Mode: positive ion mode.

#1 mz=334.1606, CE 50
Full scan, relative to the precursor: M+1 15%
55.0542	63	C4H7+
60.0443	414	C2H6NO+
72.0807	999	C4H10N+
84.0440	135	C4H6NO+
86.0964	91	C5H12N+
87.0551	127	C3H7N2O+
102.0552	72	C4H8NO2+
114.0915	200	C6H12NO+
148.0607	120	C5H10NO4+
159.1126	806	C7H15N2O2+
Call: [M+H]+ of C13H23N3O7; a weak lead is Ser-Val-Glu, CC(C)C(NC(=O)C(N)CO)C(=O)NC(CCC(=O)O)C(=O)O or something close to it. Class: Polypeptides. RT = 10.4 min.
Possible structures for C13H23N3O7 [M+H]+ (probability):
  Ser-Val-Glu, CC(C)C(NC(=O)C(N)CO)C(=O)NC(CCC(=O)O)C(=O)O, p=58%
  none of these, p=42%

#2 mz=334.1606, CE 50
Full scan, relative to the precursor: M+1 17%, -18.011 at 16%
60.0443	999	C2H6NO+
70.0288	398	C3H4NO+
72.0807	919	C4H10N+
84.0441	400	C4H6NO+
86.0965	547	C5H12N+
102.0551	246	C4H8NO2+
126.0550	303	C6H8NO2+
159.1132	393	C7H15N2O2+
189.0870	453	C7H13N2O4+
201.1237	196	C9H17N2O3+
Call: [M+H]+ of C13H23N3O7; a weak lead is Ser-Glu-Val, CC(C)C(NC(=O)C(CCC(=O)O)NC(=O)C(N)CO)C(=O)O or something close to it. RT = 10.5 min.
Possible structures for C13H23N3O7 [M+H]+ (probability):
  Ser-Glu-Val, CC(C)C(NC(=O)C(CCC(=O)O)NC(=O)C(N)CO)C(=O)O, p=53%
  Ser-Val-Glu, CC(C)C(NC(=O)C(N)CO)C(=O)NC(CCC(=O)O)C(=O)O, p=5%
  none of these, p=42%

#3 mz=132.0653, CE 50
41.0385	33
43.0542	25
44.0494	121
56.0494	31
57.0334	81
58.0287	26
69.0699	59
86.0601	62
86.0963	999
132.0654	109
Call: Ion formula C5H10NO3+; adduct and structure open. Much of the strong signal is not assigned to this ion. The spectrum may be mixed. RT = 10.4 min

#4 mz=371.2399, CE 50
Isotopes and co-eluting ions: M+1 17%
60.0554	64
70.0650	999	C4H8N+
72.0806	129	C4H10N+
116.0704	71	C5H10NO2+
158.0924	56	C6H12N3O2+
169.1335	126	C9H17N2O+
175.1188	255	C6H15N4O2+
197.1292	44	C10H17N2O2+
354.2147	51
371.2398	167	C16H31N6O4+ precursor
Call: [M+H]+ of C16H30N6O4; a weak lead is prolylvalylarginine, CC(C)C(NC(=O)C1CCCN1)C(=O)NC(CCCN=C(N)N)C(=O)O or something close to it. Class: Polypeptides. RT = 10.5 min.
Possible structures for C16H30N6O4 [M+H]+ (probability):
  prolylvalylarginine, CC(C)C(NC(=O)C1CCCN1)C(=O)NC(CCCN=C(N)N)C(=O)O, p=66%
  none of these, p=34%

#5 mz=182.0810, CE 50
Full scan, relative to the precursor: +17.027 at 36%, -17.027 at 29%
91.0545	528	C7H7+ benzyl/tropylium
95.0491	329	C6H7O+
109.0408	132
110.0714	553
119.0491	590	C8H7O+
123.0442	557	C7H7O2+
136.0509	625	C8H8O2+•
136.0756	999	C8H10NO+ tyrosine immonium
147.0446	148	C9H7O2+
165.0546	169	C9H9O3+
Call: Likely Tyrosine, NC(Cc1ccc(O)cc1)C(=O)O (C9H11NO3, [M+H]+). Class: Carboxylic acids and derivatives. RT = 10.4 min.
Possible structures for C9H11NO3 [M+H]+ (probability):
  Tyrosine, NC(Cc1ccc(O)cc1)C(=O)O, p=89%
  none of these, p=11%

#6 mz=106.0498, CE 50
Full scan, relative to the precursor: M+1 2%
42.0337	103	C2H4N+
60.0443	999	C2H6NO+
88.0392	83	C3H6NO2+
106.0496	49	C3H8NO3+ precursor
Call: Likely SERINE, NC(CO)C(=O)O (C3H7NO3, [M+H]+). Class: Carboxylic acids and derivatives. RT = 10.4 min.
Possible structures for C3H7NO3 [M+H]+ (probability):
  SERINE, NC(CO)C(=O)O, p=72%
  none of these, p=28%

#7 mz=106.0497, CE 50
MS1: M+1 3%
42.0338	109	C2H4N+
60.0443	999	C2H6NO+
70.0285	22
88.0393	88	C3H6NO2+
106.0498	52	C3H8NO3+ precursor
Call: Likely SERINE, NC(CO)C(=O)O (C3H7NO3, [M+H]+). Class: Carboxylic acids and derivatives. RT = 10.5 min.
Possible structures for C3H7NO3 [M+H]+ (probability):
  SERINE, NC(CO)C(=O)O, p=72%
  none of these, p=28%

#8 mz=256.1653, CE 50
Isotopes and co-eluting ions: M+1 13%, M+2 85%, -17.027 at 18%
70.0650	999	C4H8N+
82.0651	82	C5H8N+
84.0807	775	C5H10N+
98.0962	201	C6H12N+
110.0603	147	C6H8NO+
112.0758	99	C6H10NO+
127.0868	112	C6H11N2O+
142.0864	68	C7H12NO2+
211.1445	70	C11H19N2O2+
256.1663	110	C12H22N3O3+ precursor
Call: Ion formula probably C12H22N3O3+. RT = 10.5 min

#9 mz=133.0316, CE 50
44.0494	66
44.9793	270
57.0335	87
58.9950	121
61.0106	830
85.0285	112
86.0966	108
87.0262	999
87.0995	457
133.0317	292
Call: Losses from the precursor: CH2O2 to 87.0262. Fragments with one fitting formula: 85.0285 C4H5O2+, 57.0335 C3H5O+. The spectrum may be mixed. RT = 10.4 min

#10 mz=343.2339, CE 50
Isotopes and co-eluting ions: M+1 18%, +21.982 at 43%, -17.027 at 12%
70.0650	785	C4H8N+
72.0808	175	C4H10N+
84.0806	999	C5H10N+
116.0704	204	C5H10NO2+
125.0712	77	C6H9N2O+
129.1022	970	C6H13N2O+
153.0662	87	C7H9N2O2+
169.1331	65	C9H17N2O+
183.1490	61	C10H19N2O+
195.0768	124
Call: [M+H]+ of C16H30N4O4; a weak lead is Lys-Val-Pro, CC(C)C(NC(=O)C(N)CCCCN)C(=O)N1CCCC1C(=O)O or something close to it. Class: Carboxylic acids and derivatives. RT = 10.4 min.
Possible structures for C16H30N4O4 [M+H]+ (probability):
  Lys-Val-Pro, CC(C)C(NC(=O)C(N)CCCCN)C(=O)N1CCCC1C(=O)O, p=38%
  Val-Lys-Pro, CC(C)C(N)C(=O)NC(CCCCN)C(=O)N1CCCC1C(=O)O, p=3%
  none of these, p=59%

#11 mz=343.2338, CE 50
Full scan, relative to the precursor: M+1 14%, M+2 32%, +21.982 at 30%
70.0651	402	C4H8N+
72.0809	130	C4H10N+
84.0806	999	C5H10N+
116.0703	220	C5H10NO2+
125.0709	50	C6H9N2O+
127.0861	76	C6H11N2O+
129.1021	942	C6H13N2O+
153.0658	105	C7H9N2O2+
183.1491	47	C10H19N2O+
195.0770	115
Call: [M+H]+ of C16H30N4O4; a weak lead is Lys-Val-Pro, CC(C)C(NC(=O)C(N)CCCCN)C(=O)N1CCCC1C(=O)O or something close to it. Class: Carboxylic acids and derivatives. RT = 10.5 min.
Possible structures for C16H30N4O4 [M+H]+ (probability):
  Lys-Val-Pro, CC(C)C(NC(=O)C(N)CCCCN)C(=O)N1CCCC1C(=O)O, p=38%
  Val-Lys-Pro, CC(C)C(N)C(=O)NC(CCCCN)C(=O)N1CCCC1C(=O)O, p=3%
  none of these, p=59%

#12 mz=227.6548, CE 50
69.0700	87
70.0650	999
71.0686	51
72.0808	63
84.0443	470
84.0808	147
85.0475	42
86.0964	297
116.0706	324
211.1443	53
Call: Unassigned. RT = 10.5 min

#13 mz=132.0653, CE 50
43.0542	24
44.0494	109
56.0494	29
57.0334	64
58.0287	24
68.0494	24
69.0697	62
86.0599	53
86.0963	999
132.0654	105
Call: Ion formula C5H10NO3+; adduct and structure open. Much of the strong signal is not assigned to this ion. The spectrum may be mixed. RT = 10.5 min

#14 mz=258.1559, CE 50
56.0493	73	C3H6N+
70.0650	174	C4H8N+
84.0443	472	C4H6NO+
84.0807	999	C5H10N+
96.0806	169	C6H10N+
102.0550	97	C4H8NO2+
129.1022	405	C6H13N2O+
130.0861	238	C6H12NO2+
147.1128	108	C6H15N2O2+
199.1074	117	C9H15N2O3+
Call: Ion formula probably C10H20N5O3+. Class: Carboxylic acids and derivatives. The spectrum may be mixed. RT = 10.5 min

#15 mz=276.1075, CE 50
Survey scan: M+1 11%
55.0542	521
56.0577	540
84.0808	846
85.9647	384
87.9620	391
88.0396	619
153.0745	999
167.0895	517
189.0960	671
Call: Ion formula C11H18NO7+; adduct and structure open. This scan alone may not settle the call. RT = 10.5 min

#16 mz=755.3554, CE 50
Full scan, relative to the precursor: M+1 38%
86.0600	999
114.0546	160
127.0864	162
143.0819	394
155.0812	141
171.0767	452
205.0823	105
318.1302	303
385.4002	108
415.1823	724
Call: Fragments with one fitting formula: 171.0767 C7H11N2O3+, 155.0812 C7H11N2O2+, 127.0864 C6H11N2O+, 114.0546 C5H8NO2+, 86.0600 C4H8NO+. RT = 10.4 min

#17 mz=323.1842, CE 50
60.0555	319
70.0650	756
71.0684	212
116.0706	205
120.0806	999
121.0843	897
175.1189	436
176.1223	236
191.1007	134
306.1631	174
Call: Fragments with one fitting formula: 120.0806 C8H10N+, 116.0706 C5H10NO2+, 70.0650 C4H8N+. The spectrum may be mixed. RT = 10.5 min

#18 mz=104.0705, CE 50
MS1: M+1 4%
43.0177	23
56.0494	999	C3H6N+
57.0333	83	C3H5O+
58.0650	88	C3H8N+
61.0105	362
69.0334	26
74.0601	60	C3H8NO+
87.0441	53	C4H7O2+
104.0704	96	C4H10NO2+ precursor
Call: Likely formula C4H9NO2 ([M+H]+, ion C4H10NO2+). RT = 10.4 min.
Possible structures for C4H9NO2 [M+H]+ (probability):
  (3-aminooxetan-3-yl)methanol, NC1(CO)COC1, p=11%
  none of these, p=89%

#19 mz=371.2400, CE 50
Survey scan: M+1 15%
60.0557	77
70.0650	999	C4H8N+
72.0807	154	C4H10N+
84.0807	38
116.0707	75	C5H10NO2+
158.0922	49	C6H12N3O2+
169.1343	157	C9H17N2O+
175.1190	259	C6H15N4O2+
197.1291	47	C10H17N2O2+
371.2394	154	C16H31N6O4+ precursor
Call: [M+H]+ of C16H30N6O4; a weak lead is prolylvalylarginine, CC(C)C(NC(=O)C1CCCN1)C(=O)NC(CCCN=C(N)N)C(=O)O or something close to it. Class: Polypeptides. RT = 10.4 min.
Possible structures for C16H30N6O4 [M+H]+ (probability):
  prolylvalylarginine, CC(C)C(NC(=O)C1CCCN1)C(=O)NC(CCCN=C(N)N)C(=O)O, p=66%
  none of these, p=34%

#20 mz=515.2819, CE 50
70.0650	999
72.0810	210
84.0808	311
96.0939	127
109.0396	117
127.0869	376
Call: Fragments with one fitting formula: 127.0869 C6H11N2O+, 109.0396 C5H5N2O+, 84.0808 C5H10N+, 72.0810 C4H10N+, 70.0650 C4H8N+. Tentative formulas, best first: C33H40ClN2O+ 0.13; C32H40N2O2P+ 0.09. The spectrum may be mixed. RT = 10.4 min

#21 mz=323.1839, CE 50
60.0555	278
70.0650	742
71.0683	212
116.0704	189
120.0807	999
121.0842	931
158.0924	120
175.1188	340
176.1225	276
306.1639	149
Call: Fragments with one fitting formula: 158.0924 C6H12N3O2+, 120.0807 C8H10N+, 116.0704 C5H10NO2+, 70.0650 C4H8N+. The spectrum may be mixed. RT = 10.4 min

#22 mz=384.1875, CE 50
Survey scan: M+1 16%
83.0605	61	C4H7N2+
86.0964	240	C5H12N+
93.0445	47	C5H5N2+
95.0604	60	C5H7N2+
110.0712	999	C5H8N3+
156.0767	514	C6H10N3O2+
178.1343	35
201.1234	77	C9H17N2O3+
223.1555	27
269.1602	25
Call: [M+H]+ of C16H25N5O6; a weak lead is CC(C)CC(NC(=O)C(N)Cc1cnc[nH]1)C(=O)NC(CC(=O)O)C(=O)O or something close to it. RT = 10.5 min.
Possible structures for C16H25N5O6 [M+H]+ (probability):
  CC(C)CC(NC(=O)C(N)Cc1cnc[nH]1)C(=O)NC(CC(=O)O)C(=O)O, p=11%
  CCC(C)C(NC(=O)C(N)Cc1cnc[nH]1)C(=O)NC(CC(=O)O)C(=O)O, p=6%
  none of these, p=83%

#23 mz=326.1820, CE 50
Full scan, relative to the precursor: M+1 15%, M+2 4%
69.0698	38
75.0551	69	C2H7N2O+
83.0603	51	C4H7N2+
86.0963	334	C5H12N+
95.0602	71	C5H7N2+
110.0712	999	C5H8N3+
122.0712	56	C6H8N3+
143.1178	175	C7H15N2O+
156.0767	552	C6H10N3O2+
167.0932	36
Call: [M+H]+ of C14H23N5O4; a weak lead is CCC(C)C(NC(=O)CN)C(=O)NC(Cc1cnc[nH]1)C(=O)O or something close to it. Class: Polypeptides. RT = 10.4 min.
Possible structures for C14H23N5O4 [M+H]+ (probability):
  CCC(C)C(NC(=O)CN)C(=O)NC(Cc1cnc[nH]1)C(=O)O, p=38%
  CC(C)CC(NC(=O)CN)C(=O)NC(Cc1cnc[nH]1)C(=O)O, p=5%
  none of these, p=57%

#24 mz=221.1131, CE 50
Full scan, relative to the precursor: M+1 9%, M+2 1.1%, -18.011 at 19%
56.0494	253	C3H6N+
57.0335	38
74.0599	999	C3H8NO+
84.0442	48	C4H6NO+
102.0548	72	C4H8NO2+
120.0654	157	C4H10NO3+
130.0499	37
159.0766	23
Call: [M+H]+ of C8H16N2O5; a weak lead is threonyl-threonine, CC(O)C(N)C(=O)NC(C(=O)O)C(C)O or something close to it. RT = 10.5 min.
Possible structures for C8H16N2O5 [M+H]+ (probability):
  threonyl-threonine, CC(O)C(N)C(=O)NC(C(=O)O)C(C)O, p=67%
  CC(O)C(N)C(=O)OC(C)C(N)C(=O)O, p=3%
  none of these, p=30%

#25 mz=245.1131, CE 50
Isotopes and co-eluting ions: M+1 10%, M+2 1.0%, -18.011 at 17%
70.0650	999	C4H8N+
86.0963	65	C5H12N+
245.1126	31	C10H17N2O5+ precursor
Call: [M+H]+ of C10H16N2O5; a weak lead is Prolylglutamic acid, O=C(O)CCC(NC(=O)C1CCCN1)C(=O)O or something close to it. Class: Carboxylic acids and derivatives. RT = 10.5 min.
Possible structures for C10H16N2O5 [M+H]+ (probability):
  Prolylglutamic acid, O=C(O)CCC(NC(=O)C1CCCN1)C(=O)O, p=53%
  none of these, p=47%

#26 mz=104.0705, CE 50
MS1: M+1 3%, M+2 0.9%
56.0494	999	C3H6N+
57.0335	82	C3H5O+
58.0652	76	C3H8N+
61.0105	344
74.0599	56	C3H8NO+
86.0599	25
87.0442	36
104.0704	120	C4H10NO2+ precursor
Call: Likely formula C4H9NO2 ([M+H]+, ion C4H10NO2+). RT = 10.5 min.
Possible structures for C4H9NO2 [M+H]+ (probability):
  (3-aminooxetan-3-yl)methanol, NC1(CO)COC1, p=11%
  none of these, p=89%

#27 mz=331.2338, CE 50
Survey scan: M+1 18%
56.0494	23
70.0651	64	C4H8N+
84.0807	999	C5H10N+
86.0963	128	C5H12N+
101.1073	39
129.1021	372	C6H13N2O+
152.1435	32
197.1648	61	C11H21N2O+
Call: [M+H]+ of C15H30N4O4; a weak lead is Lys-Leu-Ala, CC(C)CC(NC(=O)C(N)CCCCN)C(=O)NC(C)C(=O)O or something close to it. RT = 10.5 min.
Possible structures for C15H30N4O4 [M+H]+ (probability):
  Lys-Ile-Ala, CCC(C)C(NC(=O)C(N)CCCCN)C(=O)NC(C)C(=O)O, p=18%
  Lys-Leu-Ala, CC(C)CC(NC(=O)C(N)CCCCN)C(=O)NC(C)C(=O)O, p=4%
  none of these, p=78%

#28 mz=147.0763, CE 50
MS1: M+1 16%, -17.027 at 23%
44.0494	879	C2H6N+
84.0807	931
90.0549	999	C3H8NO2+
101.0712	129	C4H9N2O+
112.9709	45
119.0493	82
130.0863	205
Call: [M+H]+ of C5H10N2O3; a weak lead is Glycyl-Alanine, CC(NC(=O)CN)C(=O)O or something close to it. RT = 10.5 min.
Possible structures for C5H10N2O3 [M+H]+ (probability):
  Glycyl-Alanine, CC(NC(=O)CN)C(=O)O, p=70%
  none of these, p=30%

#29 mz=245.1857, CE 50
70.0650	999	C4H8N+
86.0963	88	C5H12N+
Call: Likely formula C12H24N2O3 ([M+H]+, ion C12H25N2O3+). Class: Carboxylic acids and derivatives. The spectrum may be mixed. RT = 10.5 min.
Possible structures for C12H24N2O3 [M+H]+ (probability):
  Leucylleucine, CC(C)CC(N)C(=O)NC(CC(C)C)C(=O)O, p=21%
  Ornithine-C7:0, CCCCCCC(=O)NC(CCCN)C(=O)O, p=4%
  H-Leu-Ile-OH, CCC(C)C(NC(=O)C(N)CC(C)C)C(=O)O, p=4%
  none of these, p=71%

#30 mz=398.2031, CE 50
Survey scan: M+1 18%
83.0603	86	C4H7N2+
86.0964	94	C5H12N+
93.0446	67	C5H5N2+
95.0603	63	C5H7N2+
110.0712	999	C5H8N3+
138.0658	30
178.1338	184	C10H16N3+
223.1553	226	C11H19N4O+
251.1501	51	C12H19N4O2+
Call: [M+H]+ of C17H27N5O6; a weak lead is CCC(C)C(NC(=O)C(N)Cc1cnc[nH]1)C(=O)NC(CCC(=O)O)C(=O)O or something close to it. Class: Polypeptides. RT = 10.4 min.
Possible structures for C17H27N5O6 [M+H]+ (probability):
  CCC(C)C(NC(=O)C(N)Cc1cnc[nH]1)C(=O)NC(CCC(=O)O)C(=O)O, p=40%
  CC(C)CC(NC(=O)C(N)Cc1cnc[nH]1)C(=O)NC(CCC(=O)O)C(=O)O, p=8%
  none of these, p=52%

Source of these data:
Species: Escherichia coli
Acquired on: Thermo Orbitrap Exploris 240
Material: culture supernatant
Strain: clinical isolate
Dose: 4x MIC
Time: 0 h
Study: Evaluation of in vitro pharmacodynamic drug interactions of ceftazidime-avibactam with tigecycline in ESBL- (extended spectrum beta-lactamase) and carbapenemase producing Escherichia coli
